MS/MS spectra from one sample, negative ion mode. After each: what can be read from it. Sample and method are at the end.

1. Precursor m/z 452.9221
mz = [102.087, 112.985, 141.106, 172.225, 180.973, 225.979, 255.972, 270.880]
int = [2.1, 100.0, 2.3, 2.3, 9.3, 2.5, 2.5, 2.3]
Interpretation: Reads as inorganic or metal-containing ion. Estimated probability 0.65. RT 915 s. Collision energy 30.

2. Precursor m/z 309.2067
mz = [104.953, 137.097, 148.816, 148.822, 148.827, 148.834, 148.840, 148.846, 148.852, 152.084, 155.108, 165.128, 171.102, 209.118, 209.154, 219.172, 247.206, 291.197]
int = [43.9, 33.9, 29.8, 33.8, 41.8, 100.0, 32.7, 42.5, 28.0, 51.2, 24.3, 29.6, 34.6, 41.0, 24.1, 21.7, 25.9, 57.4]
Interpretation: Ion formula C18H29O4-; adduct and structure open. Some main peaks are unassigned, so the spectrum may be mixed. RT 922 s. Collision energy 30.

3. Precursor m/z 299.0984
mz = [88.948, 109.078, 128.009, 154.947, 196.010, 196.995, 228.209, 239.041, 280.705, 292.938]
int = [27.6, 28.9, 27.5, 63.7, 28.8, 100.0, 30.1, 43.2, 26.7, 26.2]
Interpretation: Tentative composition C10H19O10-. This scan alone may not settle the call. Some main peaks are unassigned, so the spectrum may be mixed. RT 919 s. Collision energy 30.

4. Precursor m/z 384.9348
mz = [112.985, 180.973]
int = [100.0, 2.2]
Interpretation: Reads as salt cluster ion (C6O6F9Na2-). Estimated probability 0.94. RT 906 s. Collision energy 30.

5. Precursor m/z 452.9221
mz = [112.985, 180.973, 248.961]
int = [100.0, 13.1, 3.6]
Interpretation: Reads as salt cluster ion (C7H7O14Na6-). Estimated probability 0.96. RT 910 s. Collision energy 30.

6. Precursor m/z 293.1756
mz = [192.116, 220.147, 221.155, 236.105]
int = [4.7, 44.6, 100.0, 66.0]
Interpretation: Formula candidates: C17H25O4- 0.89. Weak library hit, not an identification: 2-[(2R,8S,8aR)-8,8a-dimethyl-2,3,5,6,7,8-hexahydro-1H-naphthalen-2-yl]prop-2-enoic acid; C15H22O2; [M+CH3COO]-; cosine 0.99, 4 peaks. RT 917 s. Collision energy 30.

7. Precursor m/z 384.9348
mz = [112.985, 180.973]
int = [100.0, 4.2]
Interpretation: Reads as salt cluster ion (C6O6F9Na2-). Estimated probability 0.96. RT 920 s. Collision energy 30.

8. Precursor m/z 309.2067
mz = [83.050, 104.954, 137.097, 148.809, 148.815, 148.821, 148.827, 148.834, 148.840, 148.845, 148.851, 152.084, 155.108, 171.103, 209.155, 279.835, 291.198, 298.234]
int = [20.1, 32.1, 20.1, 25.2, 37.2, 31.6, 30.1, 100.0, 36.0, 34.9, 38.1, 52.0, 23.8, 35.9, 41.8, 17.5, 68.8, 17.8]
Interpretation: Ion formula C18H29O4-; adduct and structure open. Some main peaks are unassigned, so the spectrum may be mixed. RT 909 s. Collision energy 30.

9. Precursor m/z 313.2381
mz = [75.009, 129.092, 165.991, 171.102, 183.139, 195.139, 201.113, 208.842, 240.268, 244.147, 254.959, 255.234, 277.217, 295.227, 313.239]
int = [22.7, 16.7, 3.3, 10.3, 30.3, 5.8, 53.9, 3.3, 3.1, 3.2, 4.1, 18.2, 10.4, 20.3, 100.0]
assignment = ["C2H3O3-", "C7H13O2-", "", "C9H15O3-", "C11H19O2-", "C12H19O2-", "C10H17O4-", "", "", "", "", "C16H31O2- loss of C2H2O2", "C18H29O2- loss of 2 H2O", "C18H31O3- loss of H2O", "precursor"]
Interpretation: Probably FA 18:1;O2, C18H34O4, as [M-H]-. Estimated probability 0.78. RT 917 s. Collision energy 30.

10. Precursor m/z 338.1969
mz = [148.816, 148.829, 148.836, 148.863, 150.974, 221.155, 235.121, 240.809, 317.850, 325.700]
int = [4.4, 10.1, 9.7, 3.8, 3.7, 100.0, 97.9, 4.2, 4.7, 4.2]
assignment = ["", "", "", "", "", "C14H21O2-", "C13H17NO3-•", "", "", ""]
Interpretation: Tentative composition C18H28NO5-. This scan alone may not settle the call. Estimated probability 0.72. RT 918 s. Collision energy 30.

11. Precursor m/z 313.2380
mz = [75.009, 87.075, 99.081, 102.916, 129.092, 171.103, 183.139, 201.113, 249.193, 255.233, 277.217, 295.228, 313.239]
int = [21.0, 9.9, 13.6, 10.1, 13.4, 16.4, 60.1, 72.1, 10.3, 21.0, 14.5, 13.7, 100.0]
assignment = ["C2H3O3-", "", "C6H11O-", "", "C7H13O2-", "C9H15O3-", "C11H19O2-", "C10H17O4-", "", "C16H31O2- loss of C2H2O2", "C18H29O2- loss of 2 H2O", "C18H31O3- loss of H2O", "precursor"]
Interpretation: Probably FA 18:1;O2, C18H34O4, as [M-H]-. Estimated probability 0.78. RT 908 s. Collision energy 30.

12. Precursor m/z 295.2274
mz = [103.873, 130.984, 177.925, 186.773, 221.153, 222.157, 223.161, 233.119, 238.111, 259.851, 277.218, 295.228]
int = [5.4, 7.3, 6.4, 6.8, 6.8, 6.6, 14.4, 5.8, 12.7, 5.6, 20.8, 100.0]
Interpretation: Tentative composition C18H31O3-. RT 909 s. Collision energy 30.

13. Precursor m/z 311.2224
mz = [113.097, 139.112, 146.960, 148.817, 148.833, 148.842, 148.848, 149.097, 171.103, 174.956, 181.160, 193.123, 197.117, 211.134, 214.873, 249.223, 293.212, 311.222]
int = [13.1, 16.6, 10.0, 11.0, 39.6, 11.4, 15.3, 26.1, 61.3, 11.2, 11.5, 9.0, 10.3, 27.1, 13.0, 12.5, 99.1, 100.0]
assignment = ["C7H13O-", "C9H15O-", "", "", "", "", "", "C10H13O-", "C9H15O3-", "", "C12H21O-", "C12H17O2-", "C11H17O3-", "C12H19O3-", "", "C17H29O- loss of CH2O3", "C18H29O3- loss of H2O", "precursor"]
Interpretation: Tentative composition C18H31O4-. Estimated probability 0.50. RT 913 s. Collision energy 30.

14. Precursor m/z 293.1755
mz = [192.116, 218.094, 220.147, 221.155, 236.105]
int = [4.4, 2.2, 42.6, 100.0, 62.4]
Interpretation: Formula candidates: C17H25O4- 0.89. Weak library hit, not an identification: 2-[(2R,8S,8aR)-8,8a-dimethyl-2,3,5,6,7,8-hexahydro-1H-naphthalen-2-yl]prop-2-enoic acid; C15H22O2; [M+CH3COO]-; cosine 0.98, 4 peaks. RT 912 s. Collision energy 30.

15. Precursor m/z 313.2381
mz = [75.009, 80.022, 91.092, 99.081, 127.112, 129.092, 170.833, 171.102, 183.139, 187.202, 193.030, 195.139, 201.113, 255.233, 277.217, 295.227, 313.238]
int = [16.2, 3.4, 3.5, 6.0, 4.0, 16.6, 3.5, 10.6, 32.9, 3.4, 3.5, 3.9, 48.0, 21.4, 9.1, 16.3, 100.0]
assignment = ["C2H3O3-", "", "", "C6H11O-", "C8H15O-", "C7H13O2-", "", "C9H15O3-", "C11H19O2-", "", "", "C12H19O2-", "C10H17O4-", "C16H31O2- loss of C2H2O2", "C18H29O2- loss of 2 H2O", "C18H31O3- loss of H2O", "precursor"]
Interpretation: Probably FA 18:1;O2, C18H34O4, as [M-H]-. Estimated probability 0.78. RT 913 s. Collision energy 30.

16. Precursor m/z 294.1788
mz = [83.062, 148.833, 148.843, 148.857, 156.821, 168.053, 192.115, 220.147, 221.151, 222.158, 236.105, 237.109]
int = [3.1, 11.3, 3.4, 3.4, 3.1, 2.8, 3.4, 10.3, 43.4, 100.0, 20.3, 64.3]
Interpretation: Ion formula C17H25O4-; adduct and structure open. The selected precursor is its M+1 isotope peak. RT 921 s. Collision energy 30.

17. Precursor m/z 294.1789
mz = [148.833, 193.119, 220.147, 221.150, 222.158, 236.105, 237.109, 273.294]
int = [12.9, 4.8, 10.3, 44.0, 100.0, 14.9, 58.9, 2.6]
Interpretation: Ion formula C17H25O4-; adduct and structure open. The selected precursor is its M+1 isotope peak. RT 912 s. Collision energy 30.

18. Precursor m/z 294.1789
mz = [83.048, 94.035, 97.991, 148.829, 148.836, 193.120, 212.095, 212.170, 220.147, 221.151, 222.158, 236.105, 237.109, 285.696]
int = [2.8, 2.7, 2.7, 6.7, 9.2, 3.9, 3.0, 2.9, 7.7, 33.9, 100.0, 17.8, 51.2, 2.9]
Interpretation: Ion formula C17H25O4-; adduct and structure open. The selected precursor is its M+1 isotope peak. RT 908 s. Collision energy 30.

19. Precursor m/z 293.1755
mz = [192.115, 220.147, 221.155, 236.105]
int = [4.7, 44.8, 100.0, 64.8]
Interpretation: Formula candidates: C17H25O4- 0.89. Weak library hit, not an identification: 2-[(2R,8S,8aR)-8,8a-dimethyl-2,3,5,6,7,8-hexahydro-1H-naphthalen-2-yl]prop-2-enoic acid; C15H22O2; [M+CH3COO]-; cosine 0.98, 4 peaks. RT 921 s. Collision energy 30.

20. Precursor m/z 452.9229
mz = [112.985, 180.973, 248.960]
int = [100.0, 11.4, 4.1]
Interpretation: Reads as salt cluster ion (C7H7O14Na6-). Estimated probability 0.96. RT 923 s. Collision energy 30.

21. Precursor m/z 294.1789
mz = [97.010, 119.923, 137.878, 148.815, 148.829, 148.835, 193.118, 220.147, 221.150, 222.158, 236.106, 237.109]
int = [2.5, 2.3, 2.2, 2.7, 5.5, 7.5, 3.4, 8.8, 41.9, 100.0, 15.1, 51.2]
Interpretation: Ion formula C17H25O4-; adduct and structure open. The selected precursor is its M+1 isotope peak. RT 917 s. Collision energy 30.

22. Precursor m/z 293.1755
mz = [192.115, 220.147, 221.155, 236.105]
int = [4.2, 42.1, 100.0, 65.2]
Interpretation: Formula candidates: C17H25O4- 0.89. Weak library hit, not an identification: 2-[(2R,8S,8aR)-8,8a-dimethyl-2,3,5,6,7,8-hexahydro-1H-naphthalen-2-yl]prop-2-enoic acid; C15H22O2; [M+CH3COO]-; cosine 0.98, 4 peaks. RT 907 s. Collision energy 30.

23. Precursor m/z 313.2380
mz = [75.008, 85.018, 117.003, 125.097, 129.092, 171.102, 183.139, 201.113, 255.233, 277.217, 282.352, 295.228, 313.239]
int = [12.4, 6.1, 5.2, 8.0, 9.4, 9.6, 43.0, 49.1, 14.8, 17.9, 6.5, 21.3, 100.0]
assignment = ["C2H3O3-", "", "", "C8H13O-", "C7H13O2-", "C9H15O3-", "C11H19O2-", "C10H17O4-", "C16H31O2- loss of C2H2O2", "C18H29O2- loss of 2 H2O", "", "C18H31O3- loss of H2O", "precursor"]
Interpretation: Probably FA 18:1;O2, C18H34O4, as [M-H]-. Estimated probability 0.78. RT 922 s. Collision energy 30.

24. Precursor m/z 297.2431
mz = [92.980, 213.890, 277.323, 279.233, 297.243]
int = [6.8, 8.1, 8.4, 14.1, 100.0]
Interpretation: Ion formula C18H33O3-; adduct and structure open. RT 907 s. Collision energy 30.

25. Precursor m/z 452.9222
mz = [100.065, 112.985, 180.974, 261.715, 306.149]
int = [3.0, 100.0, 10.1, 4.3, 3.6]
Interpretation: Reads as inorganic or metal-containing ion. Estimated probability 0.65. RT 919 s. Collision energy 30.

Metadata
Species: Helicoverpa armigera
Mass spectrometer: Thermo Fusion Tribrid Orbitrap
Sample: material: whole larvae; time: late response (48 h); treatment: artificial diet (control); medium: artificial diet; method: negative mode; chromatography: Reversed phase; ACQUITY UPLC HSS T3 (100 x 2.1mm,1.8um)
Project: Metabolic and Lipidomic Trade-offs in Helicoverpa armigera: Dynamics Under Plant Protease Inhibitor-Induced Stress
